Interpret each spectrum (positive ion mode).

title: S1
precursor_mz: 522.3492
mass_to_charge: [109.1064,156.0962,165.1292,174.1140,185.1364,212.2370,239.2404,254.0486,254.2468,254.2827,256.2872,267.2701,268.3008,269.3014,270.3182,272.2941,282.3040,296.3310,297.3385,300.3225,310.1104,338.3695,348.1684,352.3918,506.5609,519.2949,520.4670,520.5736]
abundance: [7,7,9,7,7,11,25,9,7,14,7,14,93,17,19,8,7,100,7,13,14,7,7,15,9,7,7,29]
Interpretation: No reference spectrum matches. No formula scored well. By mass alone: 174.1140 C8H16NO3+, 165.1292 C11H17O+. Eluted at 8.9 min.

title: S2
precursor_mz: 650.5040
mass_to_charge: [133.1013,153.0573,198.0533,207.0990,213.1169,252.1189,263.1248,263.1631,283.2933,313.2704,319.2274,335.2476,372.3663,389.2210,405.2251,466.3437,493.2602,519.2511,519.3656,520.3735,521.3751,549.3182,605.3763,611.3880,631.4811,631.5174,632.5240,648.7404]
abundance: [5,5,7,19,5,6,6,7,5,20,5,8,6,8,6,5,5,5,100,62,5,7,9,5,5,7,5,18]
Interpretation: Best ion formula, uncertain: C37H70NaO7+. What was isolated is the M+1 isotope of that ion. Eluted at 9.5 min.

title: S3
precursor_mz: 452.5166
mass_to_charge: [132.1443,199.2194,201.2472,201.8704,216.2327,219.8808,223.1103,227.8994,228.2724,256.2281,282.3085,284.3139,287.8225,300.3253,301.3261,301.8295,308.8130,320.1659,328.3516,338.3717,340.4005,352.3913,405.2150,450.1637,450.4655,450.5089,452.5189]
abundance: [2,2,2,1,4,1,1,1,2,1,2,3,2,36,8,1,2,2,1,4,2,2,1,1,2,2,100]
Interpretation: Best ion formula, uncertain: C31H66N+. A better scan would help confirm this. Eluted at 12.1 min.

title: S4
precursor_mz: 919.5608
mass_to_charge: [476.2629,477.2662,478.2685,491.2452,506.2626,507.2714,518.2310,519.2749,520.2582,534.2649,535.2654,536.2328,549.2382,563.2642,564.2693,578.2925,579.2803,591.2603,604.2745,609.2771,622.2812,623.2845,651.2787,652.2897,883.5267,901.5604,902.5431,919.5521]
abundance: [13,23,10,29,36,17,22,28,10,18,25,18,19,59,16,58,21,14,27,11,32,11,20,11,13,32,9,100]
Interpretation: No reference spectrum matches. No formula scored well. Neutral losses: NH3 to 902.5431, H2O to 901.5604. Eluted at 10.5 min.

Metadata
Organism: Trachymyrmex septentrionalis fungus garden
MS platform: maXis
Study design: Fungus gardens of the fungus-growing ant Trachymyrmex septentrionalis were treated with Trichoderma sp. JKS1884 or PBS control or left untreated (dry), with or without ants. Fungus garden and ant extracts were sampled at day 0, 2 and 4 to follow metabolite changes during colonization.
Treatment: Trichoderma sp. JKS1884
Extract: dichloromethane:methanol 2:1
Time: day 4
Material: fungus garden
Title: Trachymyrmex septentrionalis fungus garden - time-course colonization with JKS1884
